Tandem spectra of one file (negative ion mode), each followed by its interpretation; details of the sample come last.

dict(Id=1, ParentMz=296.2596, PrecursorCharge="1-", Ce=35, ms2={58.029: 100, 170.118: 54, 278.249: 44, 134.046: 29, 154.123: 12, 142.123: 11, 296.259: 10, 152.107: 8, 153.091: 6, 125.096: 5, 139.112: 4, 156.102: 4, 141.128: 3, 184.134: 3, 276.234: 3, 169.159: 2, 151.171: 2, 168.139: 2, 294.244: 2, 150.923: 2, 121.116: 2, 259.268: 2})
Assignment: Ion formula C18H34NO2-; adduct and structure open. A better scan would help confirm this. Retention 141 s.

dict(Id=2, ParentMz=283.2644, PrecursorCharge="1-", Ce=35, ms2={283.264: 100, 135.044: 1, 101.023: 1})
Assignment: Ion formula C18H35O2-; adduct and structure open. Retention 143 s.

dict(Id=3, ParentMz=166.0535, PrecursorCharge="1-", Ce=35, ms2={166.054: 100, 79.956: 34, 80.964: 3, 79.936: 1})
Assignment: Reads as inorganic or metal-containing ion. A better scan would help confirm this. Retention 146 s.

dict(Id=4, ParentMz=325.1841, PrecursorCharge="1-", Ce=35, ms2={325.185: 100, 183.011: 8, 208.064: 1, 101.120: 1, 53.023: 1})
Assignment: Ion formula C18H29O3S-; adduct and structure open. A better scan would help confirm this. Retention 156 s.

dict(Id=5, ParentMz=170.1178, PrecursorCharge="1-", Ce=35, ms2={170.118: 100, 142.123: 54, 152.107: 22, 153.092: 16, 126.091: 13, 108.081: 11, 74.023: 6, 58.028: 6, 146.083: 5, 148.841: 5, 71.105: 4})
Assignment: Precursor loses NH3 to 153.092, H2O to 152.107, CO to 142.123. Formula: undetermined. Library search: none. Retention 156 s.

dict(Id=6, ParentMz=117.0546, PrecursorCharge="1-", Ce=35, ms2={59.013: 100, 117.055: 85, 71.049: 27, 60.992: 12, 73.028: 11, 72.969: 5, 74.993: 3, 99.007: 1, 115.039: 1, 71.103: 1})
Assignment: Precursor loses CH2O2 to 71.049, C4H8 to 60.992. Formula: undetermined. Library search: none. Retention 156 s.

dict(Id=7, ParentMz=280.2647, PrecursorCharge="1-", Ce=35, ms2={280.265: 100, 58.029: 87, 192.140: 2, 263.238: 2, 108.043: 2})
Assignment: Ion formula probably C18H34NO-. Retention 159 s.

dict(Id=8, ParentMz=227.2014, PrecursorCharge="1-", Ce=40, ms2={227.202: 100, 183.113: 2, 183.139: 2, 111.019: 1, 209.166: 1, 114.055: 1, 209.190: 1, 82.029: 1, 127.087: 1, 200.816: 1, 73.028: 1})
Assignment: Ion formula probably C14H27O2-. A better scan would help confirm this. Retention 165 s.

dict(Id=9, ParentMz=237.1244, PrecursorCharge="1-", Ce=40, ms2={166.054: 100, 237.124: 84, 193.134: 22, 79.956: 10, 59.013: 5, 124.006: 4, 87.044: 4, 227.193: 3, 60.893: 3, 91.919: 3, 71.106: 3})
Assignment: Ion formula probably C12H17N2O3-. A better scan would help confirm this. Retention 165 s.

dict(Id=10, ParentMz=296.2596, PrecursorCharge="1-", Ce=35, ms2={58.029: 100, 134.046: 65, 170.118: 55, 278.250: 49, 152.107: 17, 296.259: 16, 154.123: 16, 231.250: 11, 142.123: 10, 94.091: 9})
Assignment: Ion formula C18H34NO2-; adduct and structure open. A better scan would help confirm this. Retention 169 s.

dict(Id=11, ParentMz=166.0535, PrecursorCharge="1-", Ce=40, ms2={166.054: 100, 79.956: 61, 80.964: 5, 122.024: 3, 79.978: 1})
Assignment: Reads as inorganic or metal-containing ion. A better scan would help confirm this. Retention 171 s.

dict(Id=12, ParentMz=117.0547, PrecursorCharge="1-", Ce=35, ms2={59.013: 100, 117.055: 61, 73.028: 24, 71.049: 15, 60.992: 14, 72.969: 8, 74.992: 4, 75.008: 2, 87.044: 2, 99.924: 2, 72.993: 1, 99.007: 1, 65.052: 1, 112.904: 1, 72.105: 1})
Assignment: Precursor loses CH2O2 to 71.049, C4H8 to 60.992. Formula: undetermined. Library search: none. Retention 181 s.

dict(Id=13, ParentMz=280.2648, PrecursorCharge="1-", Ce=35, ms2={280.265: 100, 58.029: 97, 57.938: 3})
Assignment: Ion formula C18H34NO-; adduct and structure open. A better scan would help confirm this. Retention 184 s.

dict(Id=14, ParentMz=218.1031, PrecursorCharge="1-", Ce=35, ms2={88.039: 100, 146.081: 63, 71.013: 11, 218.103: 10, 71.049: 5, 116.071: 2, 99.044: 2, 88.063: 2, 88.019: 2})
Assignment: Ion formula C9H16NO5-; adduct and structure open. Retention 187 s.

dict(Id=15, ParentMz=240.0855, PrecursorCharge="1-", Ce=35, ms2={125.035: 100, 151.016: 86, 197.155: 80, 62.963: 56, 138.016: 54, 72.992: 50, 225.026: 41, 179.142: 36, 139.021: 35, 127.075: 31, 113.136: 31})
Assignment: Ion formula probably C9H15NNaO5-. This ion alone may not settle the call. Some main peaks are unassigned, so the spectrum may be mixed. Retention 190 s.

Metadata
Organism or sample type: Mus musculus
Mass spectrometer: Thermo Q Exactive Orbitrap
Preparation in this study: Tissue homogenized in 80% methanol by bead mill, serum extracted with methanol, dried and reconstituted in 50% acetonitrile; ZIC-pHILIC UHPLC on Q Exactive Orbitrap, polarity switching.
Material: fetal heart
Treatment: 13C-glucose infusion of dam for 3 hours
Time: embryonic day 10
Health: diabetic pregnancy (hyperglycemic)
Genotype: Akita diabetic dam
Project: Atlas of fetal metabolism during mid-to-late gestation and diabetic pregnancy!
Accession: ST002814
